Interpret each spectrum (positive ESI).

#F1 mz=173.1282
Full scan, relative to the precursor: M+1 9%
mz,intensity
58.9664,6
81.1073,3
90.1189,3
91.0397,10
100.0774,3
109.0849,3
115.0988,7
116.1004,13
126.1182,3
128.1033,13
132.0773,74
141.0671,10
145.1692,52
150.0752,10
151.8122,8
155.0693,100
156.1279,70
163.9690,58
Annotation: Tentative composition C8H17N2O2+. Another ion of the same compound would help confirm this. Some main peaks are unassigned, so the spectrum may be mixed. RT 12.2 min. CE 35.

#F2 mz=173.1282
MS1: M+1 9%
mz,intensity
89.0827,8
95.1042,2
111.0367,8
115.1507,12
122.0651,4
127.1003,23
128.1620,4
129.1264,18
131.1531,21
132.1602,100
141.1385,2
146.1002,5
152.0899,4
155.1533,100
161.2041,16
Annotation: Tentative composition C8H17N2O2+. Another ion of the same compound would help confirm this. Some main peaks are unassigned, so the spectrum may be mixed. RT 12.2 min. CE 35.

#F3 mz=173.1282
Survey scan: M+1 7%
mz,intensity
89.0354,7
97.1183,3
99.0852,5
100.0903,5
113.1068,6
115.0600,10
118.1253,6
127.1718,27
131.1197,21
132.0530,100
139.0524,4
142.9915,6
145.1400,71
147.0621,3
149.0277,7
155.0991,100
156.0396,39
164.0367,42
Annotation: Tentative composition C8H17N2O2+. Another ion of the same compound would help confirm this. Some main peaks are unassigned, so the spectrum may be mixed. RT 12.3 min. CE 35.

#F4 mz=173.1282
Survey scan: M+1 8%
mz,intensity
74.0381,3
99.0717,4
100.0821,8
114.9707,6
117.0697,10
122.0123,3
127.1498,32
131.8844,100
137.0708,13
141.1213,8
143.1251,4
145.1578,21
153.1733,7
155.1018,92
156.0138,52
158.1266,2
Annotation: Tentative composition C8H17N2O2+. Another ion of the same compound would help confirm this. Some main peaks are unassigned, so the spectrum may be mixed. RT 12.3 min. CE 35.

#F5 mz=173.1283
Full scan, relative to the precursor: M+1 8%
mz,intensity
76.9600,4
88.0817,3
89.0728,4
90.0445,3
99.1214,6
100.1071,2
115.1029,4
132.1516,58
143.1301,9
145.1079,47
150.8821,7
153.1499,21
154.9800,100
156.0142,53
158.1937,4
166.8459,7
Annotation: Tentative composition C8H17N2O2+. Another ion of the same compound would help confirm this. Some main peaks are unassigned, so the spectrum may be mixed. RT 12.3 min. CE 35.

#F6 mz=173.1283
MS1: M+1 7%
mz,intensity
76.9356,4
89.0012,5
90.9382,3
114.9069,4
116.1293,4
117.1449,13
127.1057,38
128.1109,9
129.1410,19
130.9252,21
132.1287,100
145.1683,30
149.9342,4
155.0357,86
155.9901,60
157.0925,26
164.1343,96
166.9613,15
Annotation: Tentative composition C8H17N2O2+. Another ion of the same compound would help confirm this. Some main peaks are unassigned, so the spectrum may be mixed. RT 12.4 min. CE 35.

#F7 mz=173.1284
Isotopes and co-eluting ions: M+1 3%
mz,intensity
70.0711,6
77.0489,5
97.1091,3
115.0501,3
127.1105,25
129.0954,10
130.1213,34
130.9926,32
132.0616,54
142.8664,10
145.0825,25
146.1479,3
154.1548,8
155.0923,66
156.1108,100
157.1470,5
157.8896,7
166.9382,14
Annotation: Tentative composition C8H17N2O2+. Another ion of the same compound would help confirm this. Some main peaks are unassigned, so the spectrum may be mixed. RT 12.4 min. CE 35.

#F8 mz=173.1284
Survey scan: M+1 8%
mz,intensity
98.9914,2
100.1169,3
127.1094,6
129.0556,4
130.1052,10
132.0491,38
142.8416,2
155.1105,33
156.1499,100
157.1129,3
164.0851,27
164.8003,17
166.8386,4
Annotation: Tentative composition C8H17N2O2+. Another ion of the same compound would help confirm this. Some main peaks are unassigned, so the spectrum may be mixed. RT 12.4 min. CE 35.

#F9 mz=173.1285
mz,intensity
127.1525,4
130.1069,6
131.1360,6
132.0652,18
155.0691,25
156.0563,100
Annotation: Tentative composition C8H17N2O2+. Another ion of the same compound would help confirm this. Some main peaks are unassigned, so the spectrum may be mixed. RT 12.5 min. CE 35.

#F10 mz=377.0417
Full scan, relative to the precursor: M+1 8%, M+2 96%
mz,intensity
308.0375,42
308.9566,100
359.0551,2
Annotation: Reads as metal adduct ion. RT 13.2 min. CE 35.

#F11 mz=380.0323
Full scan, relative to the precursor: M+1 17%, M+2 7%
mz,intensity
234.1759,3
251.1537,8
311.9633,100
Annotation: Reads as inorganic or metal-containing ion. This scan alone may not settle the call. RT 13.5 min. CE 35.

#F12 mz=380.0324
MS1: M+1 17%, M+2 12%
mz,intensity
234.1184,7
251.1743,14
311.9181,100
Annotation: Reads as inorganic or metal-containing ion. RT 13.5 min. CE 35.

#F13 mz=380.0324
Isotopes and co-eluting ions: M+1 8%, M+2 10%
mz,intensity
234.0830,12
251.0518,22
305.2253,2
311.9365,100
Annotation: Reads as inorganic or metal-containing ion. This scan alone may not settle the call. RT 13.5 min. CE 35.

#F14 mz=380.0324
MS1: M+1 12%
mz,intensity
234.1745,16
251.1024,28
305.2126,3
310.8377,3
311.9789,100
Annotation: Reads as inorganic or metal-containing ion. This scan alone may not settle the call. RT 13.8 min. CE 35.

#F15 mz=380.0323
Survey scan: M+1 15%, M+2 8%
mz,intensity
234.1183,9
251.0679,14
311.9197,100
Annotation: Reads as inorganic or metal-containing ion. RT 13.9 min. CE 35.

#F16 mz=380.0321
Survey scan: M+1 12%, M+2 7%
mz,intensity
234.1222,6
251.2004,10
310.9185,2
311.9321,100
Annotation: Reads as inorganic or metal-containing ion. This scan alone may not settle the call. RT 13.9 min. CE 35.

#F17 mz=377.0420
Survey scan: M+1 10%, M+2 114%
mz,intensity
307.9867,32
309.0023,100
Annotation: Reads as inorganic or metal-containing ion. This scan alone may not settle the call. RT 13.9 min. CE 35.

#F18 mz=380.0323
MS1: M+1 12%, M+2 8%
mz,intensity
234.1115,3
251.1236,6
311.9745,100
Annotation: Reads as inorganic or metal-containing ion. This scan alone may not settle the call. RT 13.9 min. CE 35.

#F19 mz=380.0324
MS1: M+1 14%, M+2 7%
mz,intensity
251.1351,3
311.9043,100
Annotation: Reads as inorganic or metal-containing ion. This scan alone may not settle the call. RT 14.0 min. CE 35.

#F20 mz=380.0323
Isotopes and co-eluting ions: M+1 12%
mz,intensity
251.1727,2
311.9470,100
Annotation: Reads as inorganic or metal-containing ion. This scan alone may not settle the call. RT 14.0 min. CE 35.

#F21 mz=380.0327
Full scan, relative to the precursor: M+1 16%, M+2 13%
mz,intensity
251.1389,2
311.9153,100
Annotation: Reads as inorganic or metal-containing ion. This scan alone may not settle the call. RT 14.0 min. CE 35.

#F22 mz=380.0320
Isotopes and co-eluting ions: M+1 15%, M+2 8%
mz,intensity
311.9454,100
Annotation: Reads as inorganic or metal-containing ion. This scan alone may not settle the call. RT 14.0 min. CE 35.

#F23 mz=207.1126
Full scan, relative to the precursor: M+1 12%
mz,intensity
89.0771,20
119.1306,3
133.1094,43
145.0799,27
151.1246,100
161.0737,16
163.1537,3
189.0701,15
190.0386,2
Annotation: Tentative composition C11H15N2O2+. Another ion of the same compound would help confirm this. RT 14.1 min. CE 35.

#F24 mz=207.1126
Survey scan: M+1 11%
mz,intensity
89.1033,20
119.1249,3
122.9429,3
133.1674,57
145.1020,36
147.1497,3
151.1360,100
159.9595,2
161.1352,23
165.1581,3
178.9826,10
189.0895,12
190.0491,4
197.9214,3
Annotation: Tentative composition C11H15N2O2+. Another ion of the same compound would help confirm this. Some main peaks are unassigned, so the spectrum may be mixed. RT 14.1 min. CE 35.

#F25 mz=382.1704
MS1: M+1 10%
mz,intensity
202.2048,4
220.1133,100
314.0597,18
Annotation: [M+H]+ of C16H23N5O6; a weak lead is Zeatin-o-glucoside, CC(=CCNc1ncnc2nc[nH]c12)COC1OC(CO)C(O)C(O)C1O or something close to it. Some main peaks are unassigned, so the spectrum may be mixed. RT 14.2 min. CE 35.

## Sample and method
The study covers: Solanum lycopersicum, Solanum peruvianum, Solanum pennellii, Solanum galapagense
MS platform: LTQ-FT (Thermo Fisher Scientific)
Run details: organism: Solanum pimpinellifolium; tissue: fruit; cultivar: LA1589
Study: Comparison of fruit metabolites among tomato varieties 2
